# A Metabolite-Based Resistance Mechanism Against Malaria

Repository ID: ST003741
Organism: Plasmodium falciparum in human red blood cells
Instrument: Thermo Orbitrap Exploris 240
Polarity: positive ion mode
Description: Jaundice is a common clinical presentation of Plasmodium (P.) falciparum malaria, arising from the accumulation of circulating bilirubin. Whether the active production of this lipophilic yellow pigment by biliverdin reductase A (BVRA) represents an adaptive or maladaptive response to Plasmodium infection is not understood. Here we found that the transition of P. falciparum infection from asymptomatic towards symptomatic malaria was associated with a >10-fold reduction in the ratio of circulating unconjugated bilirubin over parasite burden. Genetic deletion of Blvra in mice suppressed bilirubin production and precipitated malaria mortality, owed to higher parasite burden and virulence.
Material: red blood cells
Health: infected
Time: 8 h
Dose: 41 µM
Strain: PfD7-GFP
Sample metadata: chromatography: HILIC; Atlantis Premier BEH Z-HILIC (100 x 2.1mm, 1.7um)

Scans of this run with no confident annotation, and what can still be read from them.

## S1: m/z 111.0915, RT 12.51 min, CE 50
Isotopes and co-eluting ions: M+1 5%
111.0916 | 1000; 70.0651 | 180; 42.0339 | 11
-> Ion formula C6H11N2+; adduct and structure open. A better scan would help confirm this. Confidence 0.97.
Fragment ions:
  111.0916 = precursor
  70.0651 = C4H8N+
  42.0339 = C2H4N+

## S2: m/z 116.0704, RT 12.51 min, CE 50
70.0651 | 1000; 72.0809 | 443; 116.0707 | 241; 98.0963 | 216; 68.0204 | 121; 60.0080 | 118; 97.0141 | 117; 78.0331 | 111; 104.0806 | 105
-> [M+H]+ of C5H9NO2; best candidate, uncertain: Proline, O=C(O)C1CCCN1. Confidence 0.50. The spectrum may be mixed.
Possible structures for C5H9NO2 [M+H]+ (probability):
  Proline, O=C(O)C1CCCN1 (0.50)
  Allylglycine, C=CCC(N)C(=O)O (0.03)
  none of these (0.47)
Fragment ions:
  116.0707 = precursor
  72.0809 = C4H10N+
  70.0651 = C4H8N+
  60.0080 = CH2NO2+

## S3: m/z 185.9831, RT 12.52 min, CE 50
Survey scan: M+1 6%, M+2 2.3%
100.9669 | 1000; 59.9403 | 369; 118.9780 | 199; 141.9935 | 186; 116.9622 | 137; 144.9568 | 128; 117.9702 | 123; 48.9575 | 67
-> Reads as inorganic or metal-containing ion. Confidence 0.80.

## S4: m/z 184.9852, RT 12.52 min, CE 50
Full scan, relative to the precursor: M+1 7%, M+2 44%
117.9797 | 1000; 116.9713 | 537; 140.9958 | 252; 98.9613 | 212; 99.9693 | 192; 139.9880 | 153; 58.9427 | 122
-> Reads as inorganic or metal-containing ion. Confidence 0.80.

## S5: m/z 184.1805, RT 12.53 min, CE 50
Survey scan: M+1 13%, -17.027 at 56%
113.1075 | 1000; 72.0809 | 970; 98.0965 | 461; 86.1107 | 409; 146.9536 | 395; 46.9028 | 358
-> C10H22N3+; most likely C10H21N3 as [M+H]+. No structure assigned. Confidence 0.86.
Possible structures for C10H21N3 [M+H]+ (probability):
  N'-(3,4,5,6-tetrahydro-2H-azepin-7-yl)butane-1,4-diamine, NCCCCNC1=NCCCCC1 (0.17)
  none of these (0.83)
Fragment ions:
  113.1075 = C6H13N2+
  98.0965 = C6H12N+
  72.0809 = C4H10N+

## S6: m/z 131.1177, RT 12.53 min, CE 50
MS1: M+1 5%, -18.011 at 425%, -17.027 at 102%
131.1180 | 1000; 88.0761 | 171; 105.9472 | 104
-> C6H15N2O+; most likely C6H14N2O as [M+H]+. No structure assigned. A better scan would help confirm this. Confidence 0.72.
Possible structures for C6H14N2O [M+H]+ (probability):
  1-Piperazineethanol, OCCN1CCNCC1 (0.11)
  none of these (0.89)
Fragment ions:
  131.1180 = precursor
  88.0761 = C4H10NO+

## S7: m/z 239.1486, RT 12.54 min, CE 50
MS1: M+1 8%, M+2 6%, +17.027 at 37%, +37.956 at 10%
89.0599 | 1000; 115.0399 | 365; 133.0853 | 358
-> Likely pentaethylene glycol, OCCOCCOCCOCCOCCO (C10H22O6, [M+H]+). Confidence 0.85.
Possible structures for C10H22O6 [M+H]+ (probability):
  pentaethylene glycol, OCCOCCOCCOCCOCCO (0.85)
  none of these (0.15)
Fragment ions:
  133.0853 = C6H13O3+
  89.0599 = C4H9O2+

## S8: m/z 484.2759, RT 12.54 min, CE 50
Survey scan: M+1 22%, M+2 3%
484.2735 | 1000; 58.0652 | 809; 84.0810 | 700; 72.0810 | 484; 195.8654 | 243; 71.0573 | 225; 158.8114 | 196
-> Unassigned.

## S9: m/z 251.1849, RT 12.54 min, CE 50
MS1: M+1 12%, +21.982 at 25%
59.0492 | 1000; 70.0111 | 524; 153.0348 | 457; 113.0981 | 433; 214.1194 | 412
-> Ion formula C12H27O5+; adduct and structure open. Some main peaks are unassigned, so the spectrum may be mixed.

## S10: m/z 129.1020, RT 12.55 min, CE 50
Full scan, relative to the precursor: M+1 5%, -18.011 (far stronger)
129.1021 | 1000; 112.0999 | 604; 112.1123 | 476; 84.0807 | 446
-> C6H13N2O+; most likely C6H12N2O as [M+H]+. No structure assigned. Confidence 0.88.
Possible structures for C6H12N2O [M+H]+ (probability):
  1-oxido-4-aza-1-azoniabicyclo[2.2.2]octane, [O-][N+]12CCN(CC1)CC2 (0.23)
  NC1CCCCNC1=O (0.05)
  none of these (0.72)
Fragment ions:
  129.1021 = precursor
  84.0807 = C5H10N+

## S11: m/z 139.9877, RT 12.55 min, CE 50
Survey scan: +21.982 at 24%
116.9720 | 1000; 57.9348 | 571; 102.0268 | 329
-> Reads as inorganic or metal-containing ion. A better scan would help confirm this. Confidence 0.78.

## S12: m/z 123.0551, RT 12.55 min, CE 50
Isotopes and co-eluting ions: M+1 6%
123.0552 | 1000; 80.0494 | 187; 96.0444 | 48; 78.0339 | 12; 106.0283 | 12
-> Likely Nicotinamide, NC(=O)c1cccnc1 (C6H6N2O, [M+H]+). Confidence 0.71.
Possible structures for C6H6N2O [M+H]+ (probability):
  Nicotinamide, NC(=O)c1cccnc1 (0.71)
  none of these (0.29)
Fragment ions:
  123.0552 = precursor
  106.0283 = C6H4NO+
  96.0444 = C5H6NO+
  80.0494 = C5H6N+
  78.0339 = C5H4N+

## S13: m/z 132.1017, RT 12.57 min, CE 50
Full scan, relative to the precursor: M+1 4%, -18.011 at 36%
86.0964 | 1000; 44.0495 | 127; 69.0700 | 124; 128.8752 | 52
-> [M+H]+ of C6H13NO2; probably Leucine, CC(C)CC(N)C(=O)O or a near isomer. Confidence 0.82.
Possible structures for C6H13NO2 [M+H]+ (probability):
  Leucine, CC(C)CC(N)C(=O)O (0.82)
  none of these (0.18)
Fragment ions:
  86.0964 = C5H12N+
  69.0700 = C5H9+
  44.0495 = C2H6N+

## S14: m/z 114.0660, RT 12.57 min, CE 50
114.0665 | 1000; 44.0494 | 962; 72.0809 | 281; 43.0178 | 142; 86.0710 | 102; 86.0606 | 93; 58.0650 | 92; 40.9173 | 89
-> Likely Creatinine, CN1CC(=O)NC1=N (C4H7N3O, [M+H]+). Confidence 0.87. The spectrum may be mixed.
Possible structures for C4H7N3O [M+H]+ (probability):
  Creatinine, CN1CC(=O)NC1=N (0.87)
  none of these (0.13)
Fragment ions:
  114.0665 = precursor
  86.0710 = C3H8N3+
  58.0650 = C3H8N+
  44.0494 = C2H6N+
  43.0178 = C2H3O+

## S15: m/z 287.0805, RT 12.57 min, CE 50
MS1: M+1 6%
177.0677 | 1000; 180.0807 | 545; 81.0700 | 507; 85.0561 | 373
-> [M+H]+ of C9H20O6P2; best candidate, uncertain: CCC1(COP(C)(=O)OC)COP(C)(=O)OC1. Confidence 0.59.
Possible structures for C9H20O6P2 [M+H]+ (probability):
  CCC1(COP(C)(=O)OC)COP(C)(=O)OC1 (0.59)
  COP1(=O)OC(C)(P(=O)(OC)OC)CC1(C)C (0.03)
  none of these (0.38)
Fragment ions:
  177.0677 = C7H14O3P+
  81.0700 = C6H9+
